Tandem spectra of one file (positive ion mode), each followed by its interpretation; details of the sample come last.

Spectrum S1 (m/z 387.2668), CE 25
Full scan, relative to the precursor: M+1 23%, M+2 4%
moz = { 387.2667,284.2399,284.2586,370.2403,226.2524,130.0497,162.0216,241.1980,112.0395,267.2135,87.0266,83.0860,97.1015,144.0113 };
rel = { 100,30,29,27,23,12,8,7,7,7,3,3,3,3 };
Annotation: Ion C20H39N2O3S+, likely [M+H]+ of C20H38N2O3S; structure open. (p = 0.95). tR 158 s.
Fragment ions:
  83.0860: C6H11+
  87.0266: C4H7S+
  97.1015: C7H13+
  112.0395: C5H6NO2+
  130.0497: C5H8NO3+
  144.0113: C5H6NO2S+
  162.0216: C5H8NO3S+
  226.2524: C15H32N+
  241.1980: C15H29S+
  267.2135: C17H31S+
  284.2586: C17H34NO2+
  370.2403: C20H36NO3S+
  387.2667: precursor
Possible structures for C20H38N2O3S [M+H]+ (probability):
  CCCCCCCCCCCCCCC1NC(C(=O)NCC(=O)O)CS1 (in silico) 19%
  none of these 81%

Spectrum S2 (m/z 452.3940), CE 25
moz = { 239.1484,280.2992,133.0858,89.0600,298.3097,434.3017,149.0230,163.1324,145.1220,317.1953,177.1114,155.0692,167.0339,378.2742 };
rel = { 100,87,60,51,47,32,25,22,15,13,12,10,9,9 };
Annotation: Ion formula probably C24H54NO6+. (p = 0.68) The spectrum may be mixed. tR 161 s.
Fragment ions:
  145.1220: C8H17O2+
  163.1324: C8H19O3+
  239.1484: C10H23O6+
Possible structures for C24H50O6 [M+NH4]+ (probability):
  CCCCCCCCCCCCCCOCCOCCOCCOCCOCCO 39%
  CCCCCCCCCCCCC(C)OCCOCCOCCOCCOCCO (in silico) 4%
  none of these 57%

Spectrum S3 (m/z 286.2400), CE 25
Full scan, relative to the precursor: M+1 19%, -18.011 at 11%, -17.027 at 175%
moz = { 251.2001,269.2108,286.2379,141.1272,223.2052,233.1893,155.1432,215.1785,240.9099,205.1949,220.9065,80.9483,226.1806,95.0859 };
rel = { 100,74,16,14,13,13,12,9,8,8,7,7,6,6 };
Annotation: Ion formula probably C16H32NO3+. (p = 0.79). tR 157 s.
Fragment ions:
  95.0859: C7H11+
  141.1272: C9H17O+
  155.1432: C10H19O+
  205.1949: C15H25+
  223.2052: C15H27O+
  226.1806: C13H24NO2+
  233.1893: C16H25O+
  251.2001: C16H27O2+
  269.2108: C16H29O3+
  286.2379: precursor

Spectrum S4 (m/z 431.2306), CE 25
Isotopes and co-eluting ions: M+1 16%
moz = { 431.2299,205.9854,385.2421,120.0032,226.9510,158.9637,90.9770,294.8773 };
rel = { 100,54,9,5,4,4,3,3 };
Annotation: Candidate ion formulas, none certain: C18H41O7P2+, score 0.36. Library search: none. tR 158 s.

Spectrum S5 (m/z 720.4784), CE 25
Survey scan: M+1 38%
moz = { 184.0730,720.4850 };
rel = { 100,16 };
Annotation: Ion formula probably C37H71NO10P+. This scan alone may not settle the call. (p = 0.74). tR 155 s.
Fragment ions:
  184.0730: C5H15NO4P+
  720.4850: precursor

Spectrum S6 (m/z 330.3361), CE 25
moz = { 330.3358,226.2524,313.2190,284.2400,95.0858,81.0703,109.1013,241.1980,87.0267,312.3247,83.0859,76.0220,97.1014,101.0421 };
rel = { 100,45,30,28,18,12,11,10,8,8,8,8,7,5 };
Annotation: Ion formula probably C20H44NO2+. (p = 0.50) The spectrum may be mixed. tR 161 s.
Fragment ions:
  81.0703: C6H9+
  83.0859: C6H11+
  95.0858: C7H11+
  97.1014: C7H13+
  109.1013: C8H13+
  226.2524: C15H32N+
  330.3358: precursor

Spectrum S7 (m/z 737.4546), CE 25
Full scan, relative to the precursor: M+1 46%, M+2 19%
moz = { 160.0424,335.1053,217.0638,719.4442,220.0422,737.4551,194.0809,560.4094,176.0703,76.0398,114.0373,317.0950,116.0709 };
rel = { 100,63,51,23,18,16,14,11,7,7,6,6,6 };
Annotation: By mass alone: 116.0709 C5H10NO2+, 76.0398 C2H6NO2+. Candidate ion formulas, none certain: C43H65N2O6S+, score 0.08. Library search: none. tR 159 s.

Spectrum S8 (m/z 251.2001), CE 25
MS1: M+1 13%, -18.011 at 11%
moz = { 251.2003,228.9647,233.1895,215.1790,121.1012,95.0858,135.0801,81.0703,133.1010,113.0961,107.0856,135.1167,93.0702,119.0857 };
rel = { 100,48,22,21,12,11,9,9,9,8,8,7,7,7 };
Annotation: The ion is C16H27O2+. (p = 1.00). tR 159 s.
Fragment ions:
  81.0703: C6H9+
  93.0702: C7H9+
  95.0858: C7H11+
  107.0856: C8H11+
  113.0961: C7H13O+
  119.0857: C9H11+
  121.1012: C9H13+
  133.1010: C10H13+
  135.0801: C9H11O+
  135.1167: C10H15+
  215.1790: C16H23+
  233.1895: C16H25O+
  251.2003: precursor

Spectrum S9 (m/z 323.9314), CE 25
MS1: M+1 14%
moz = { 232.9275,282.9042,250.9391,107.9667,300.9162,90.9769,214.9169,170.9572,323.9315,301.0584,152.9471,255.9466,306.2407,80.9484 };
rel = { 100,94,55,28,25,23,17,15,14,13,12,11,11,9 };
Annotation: Likely inorganic or metal-containing ion. (p = 0.80). tR 157 s.

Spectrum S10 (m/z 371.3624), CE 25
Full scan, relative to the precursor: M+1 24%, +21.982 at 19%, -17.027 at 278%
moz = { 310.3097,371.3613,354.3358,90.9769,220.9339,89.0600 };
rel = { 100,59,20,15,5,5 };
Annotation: Mass differences fit NH3 to 354.3358. By mass alone: 89.0600 C4H9O2+. No formula scored well. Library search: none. tR 155 s.

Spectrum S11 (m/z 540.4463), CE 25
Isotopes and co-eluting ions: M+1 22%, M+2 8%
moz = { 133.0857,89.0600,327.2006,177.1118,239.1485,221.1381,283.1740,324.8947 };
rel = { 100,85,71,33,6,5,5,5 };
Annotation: [M+NH4]+ of C28H58O8; a weak lead is CCCCCCCCCCCCCCOCCOCCOCCOCCOCCOCCOCCO or something close to it. (p = 0.60). tR 155 s.
Fragment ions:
  239.1485: C10H23O6+
  327.2006: C14H31O8+
Possible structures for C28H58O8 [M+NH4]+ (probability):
  CCCCCCCCCCCCCCOCCOCCOCCOCCOCCOCCOCCO 60%
  none of these 40%

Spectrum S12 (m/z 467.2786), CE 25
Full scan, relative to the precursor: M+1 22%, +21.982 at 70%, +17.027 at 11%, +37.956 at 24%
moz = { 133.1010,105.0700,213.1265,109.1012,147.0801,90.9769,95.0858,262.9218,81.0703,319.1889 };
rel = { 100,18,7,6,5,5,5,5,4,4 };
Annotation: Candidate ion formulas, none certain: C29H39O5+, score 0.75. If C29H39O5+: main product ions: 147.0801 C10H11O+, 133.1010 C10H13+, 109.1012 C8H13+, 105.0700 C8H9+, 95.0858 C7H11+, 81.0703 C6H9+. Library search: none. tR 156 s.

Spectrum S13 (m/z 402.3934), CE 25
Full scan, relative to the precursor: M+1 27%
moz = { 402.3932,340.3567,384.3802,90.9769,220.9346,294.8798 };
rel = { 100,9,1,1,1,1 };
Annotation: Ion C24H52NO3+, likely [M+H]+ of C24H51NO3; structure open. (p = 0.80). tR 157 s.
Fragment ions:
  340.3567: C22H46NO+
  402.3932: precursor
Possible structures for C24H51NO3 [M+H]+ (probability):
  2-[2-(2-hydroxyethoxy)ethyl-octadecylamino]ethanol, CCCCCCCCCCCCCCCCCCN(CCO)CCOCCO 12%
  none of these 88%

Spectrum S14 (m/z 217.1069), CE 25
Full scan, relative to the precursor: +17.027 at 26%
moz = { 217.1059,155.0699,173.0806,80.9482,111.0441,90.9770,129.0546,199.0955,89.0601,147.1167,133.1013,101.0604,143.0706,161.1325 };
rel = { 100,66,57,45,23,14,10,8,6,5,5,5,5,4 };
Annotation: Ion C10H17O5+, likely [M+H]+ of C10H16O5; structure open. (p = 0.79). tR 155 s.
Fragment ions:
  89.0601: C4H9O2+
  101.0604: C5H9O2+
  111.0441: C6H7O2+
  129.0546: C6H9O3+
  143.0706: C7H11O3+
  155.0699: C8H11O3+
  173.0806: C8H13O4+
  217.1059: precursor
Possible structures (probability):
  Lactone G (AA-DEG), O=C1CCCCC(=O)OCCOCCO1 as [M+H]+ 29%
  bis(2-hydroxyethyl) hexanedioate, O=C(CCCCC(=O)OCCO)OCCO as [M+H-H2O]+ 5%
  none of these 66%

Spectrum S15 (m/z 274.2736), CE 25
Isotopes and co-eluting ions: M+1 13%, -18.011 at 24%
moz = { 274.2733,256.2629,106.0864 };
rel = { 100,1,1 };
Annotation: The ion is C16H36NO2+. This scan alone may not settle the call. (p = 0.98). tR 160 s.
Fragment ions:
  106.0864: C4H12NO2+
  256.2629: C16H34NO+
  274.2733: precursor
Possible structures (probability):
  Palmitic acid, CCCCCCCCCCCCCCCC(=O)O as [M+NH4]+ 30%
  Lauryldiethanolamine, CCCCCCCCCCCCN(CCO)CCO as [M+H]+ 5%
  none of these 65%

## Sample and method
Organism: Homo sapiens
Instrument: ABI Sciex 6600 TripleTOF
Run details: strain: PLC/PRF/5 (PLC) hepatocellular carcinoma cell line; material: Cultured cells; genotype: wild type; chromatography: HILIC; ACQUITY UPLC BEH Amide (100 x 2.1mm,1.7um)
Data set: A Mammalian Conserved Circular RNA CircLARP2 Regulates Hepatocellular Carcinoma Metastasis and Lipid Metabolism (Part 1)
